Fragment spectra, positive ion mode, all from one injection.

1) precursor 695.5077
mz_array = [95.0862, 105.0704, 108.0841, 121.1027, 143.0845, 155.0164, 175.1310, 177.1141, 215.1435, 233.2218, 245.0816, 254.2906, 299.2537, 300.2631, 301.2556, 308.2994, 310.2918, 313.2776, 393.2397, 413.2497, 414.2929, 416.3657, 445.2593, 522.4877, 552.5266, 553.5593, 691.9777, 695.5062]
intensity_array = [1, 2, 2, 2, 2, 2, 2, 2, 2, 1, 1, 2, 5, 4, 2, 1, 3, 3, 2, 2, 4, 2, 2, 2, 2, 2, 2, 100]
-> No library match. Formula: undetermined. Low-mass fragments fit 105.0704 C8H9+, 95.0862 C7H11+. Retention time: 469 s.

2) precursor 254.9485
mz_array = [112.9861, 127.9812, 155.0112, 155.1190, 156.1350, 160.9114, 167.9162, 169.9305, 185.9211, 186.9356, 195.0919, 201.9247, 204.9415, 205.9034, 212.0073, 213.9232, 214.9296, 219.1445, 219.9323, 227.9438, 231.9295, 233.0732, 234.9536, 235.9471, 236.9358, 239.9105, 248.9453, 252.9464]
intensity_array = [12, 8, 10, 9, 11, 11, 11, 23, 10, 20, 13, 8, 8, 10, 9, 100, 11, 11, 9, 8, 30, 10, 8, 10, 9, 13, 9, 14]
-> Best ion formula, uncertain: C7H6Cl3N2O2+. Retention time: 91 s.

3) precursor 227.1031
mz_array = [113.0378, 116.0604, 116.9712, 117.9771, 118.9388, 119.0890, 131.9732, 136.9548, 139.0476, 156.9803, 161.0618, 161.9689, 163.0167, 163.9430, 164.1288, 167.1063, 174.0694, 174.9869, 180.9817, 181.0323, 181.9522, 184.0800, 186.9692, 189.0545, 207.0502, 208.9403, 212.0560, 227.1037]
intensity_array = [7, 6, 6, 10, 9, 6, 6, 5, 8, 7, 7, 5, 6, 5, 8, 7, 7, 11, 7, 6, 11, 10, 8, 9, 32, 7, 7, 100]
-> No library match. Formula: undetermined. Low-mass fragments fit 164.1288 C7H18NO3+. Retention time: 40 s.

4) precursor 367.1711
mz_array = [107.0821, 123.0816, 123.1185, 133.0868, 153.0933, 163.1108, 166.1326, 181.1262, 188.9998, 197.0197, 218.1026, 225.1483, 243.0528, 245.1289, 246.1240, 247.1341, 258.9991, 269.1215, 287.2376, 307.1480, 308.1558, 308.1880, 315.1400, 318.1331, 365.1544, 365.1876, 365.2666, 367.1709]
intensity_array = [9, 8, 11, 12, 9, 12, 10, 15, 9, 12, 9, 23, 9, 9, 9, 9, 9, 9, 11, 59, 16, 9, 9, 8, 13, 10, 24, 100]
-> Best ion formula, uncertain: C17H28NaO7+. This scan alone may not settle the call. Retention time: 180 s.

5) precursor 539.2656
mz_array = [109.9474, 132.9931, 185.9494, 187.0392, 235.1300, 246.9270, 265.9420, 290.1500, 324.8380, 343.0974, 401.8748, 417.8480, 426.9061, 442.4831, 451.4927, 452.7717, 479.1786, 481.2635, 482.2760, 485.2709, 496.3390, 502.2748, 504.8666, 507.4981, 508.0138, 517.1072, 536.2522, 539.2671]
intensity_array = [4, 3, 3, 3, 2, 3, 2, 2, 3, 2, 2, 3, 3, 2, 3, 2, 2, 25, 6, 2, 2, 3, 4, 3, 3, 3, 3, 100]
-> Best ion formula, uncertain: C26H44NaO8S+. Retention time: 66 s.

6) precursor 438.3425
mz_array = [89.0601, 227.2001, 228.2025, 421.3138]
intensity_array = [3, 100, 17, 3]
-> Likely CCCCCCCCCCCC(=O)OCCOCCOCCOCCOCCO or a close isomer (C22H44O7, [M+NH4]+). Class: Fatty Acyls. (p = 0.75). Retention time: 270 s.
Peak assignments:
227.2001: C14H27O2+
Candidates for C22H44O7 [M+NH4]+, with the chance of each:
CCCCCCCCCCCC(=O)OCCOCCOCCOCCOCCO 75%
other 25%

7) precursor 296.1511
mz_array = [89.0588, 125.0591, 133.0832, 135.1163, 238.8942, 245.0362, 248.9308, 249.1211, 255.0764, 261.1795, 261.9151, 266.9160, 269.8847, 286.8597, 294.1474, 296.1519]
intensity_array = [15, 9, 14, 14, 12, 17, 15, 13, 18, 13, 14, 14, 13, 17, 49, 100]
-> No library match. Formula: undetermined. Low-mass fragments fit 135.1163 C10H15+, 89.0588 C4H9O2+. Retention time: 73 s.

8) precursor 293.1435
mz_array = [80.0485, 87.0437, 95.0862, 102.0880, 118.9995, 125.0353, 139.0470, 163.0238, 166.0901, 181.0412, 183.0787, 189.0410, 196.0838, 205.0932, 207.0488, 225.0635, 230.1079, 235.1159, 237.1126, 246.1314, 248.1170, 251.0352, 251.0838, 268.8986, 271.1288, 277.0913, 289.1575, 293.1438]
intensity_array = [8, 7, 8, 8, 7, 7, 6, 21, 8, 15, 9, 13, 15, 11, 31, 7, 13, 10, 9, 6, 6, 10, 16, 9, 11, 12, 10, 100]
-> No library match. Formula: undetermined. Low-mass fragments fit 95.0862 C7H11+, 87.0437 C4H7O2+. Retention time: 77 s.

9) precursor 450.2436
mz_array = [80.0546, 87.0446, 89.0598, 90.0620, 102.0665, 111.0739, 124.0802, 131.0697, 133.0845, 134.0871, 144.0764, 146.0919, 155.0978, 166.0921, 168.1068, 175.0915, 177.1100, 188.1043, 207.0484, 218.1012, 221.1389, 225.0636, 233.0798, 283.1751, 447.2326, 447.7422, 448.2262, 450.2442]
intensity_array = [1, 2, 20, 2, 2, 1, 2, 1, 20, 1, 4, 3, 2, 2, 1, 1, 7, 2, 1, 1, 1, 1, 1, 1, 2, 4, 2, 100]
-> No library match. Formula: undetermined. Low-mass fragments fit 146.0919 C5H12N3O2+, 89.0598 C4H9O2+, 87.0446 C4H7O2+. Retention time: 150 s.

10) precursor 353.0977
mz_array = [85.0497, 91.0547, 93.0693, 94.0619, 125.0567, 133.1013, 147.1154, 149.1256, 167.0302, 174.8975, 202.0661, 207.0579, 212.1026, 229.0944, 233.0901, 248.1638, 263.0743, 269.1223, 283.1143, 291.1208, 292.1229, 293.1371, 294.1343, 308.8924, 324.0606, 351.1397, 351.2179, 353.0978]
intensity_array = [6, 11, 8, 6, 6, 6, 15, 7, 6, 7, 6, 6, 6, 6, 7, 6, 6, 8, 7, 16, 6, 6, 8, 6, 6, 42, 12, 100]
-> Composition C18H18NaO6+; not identified further. Another ion of the same compound would help confirm this. Retention time: 162 s.

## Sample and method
Species: Homo sapiens
Mass spectrometer: maXis
Extract: 90% ethanol
Material: feces (swab extract)
Title: AMG 500 09202016
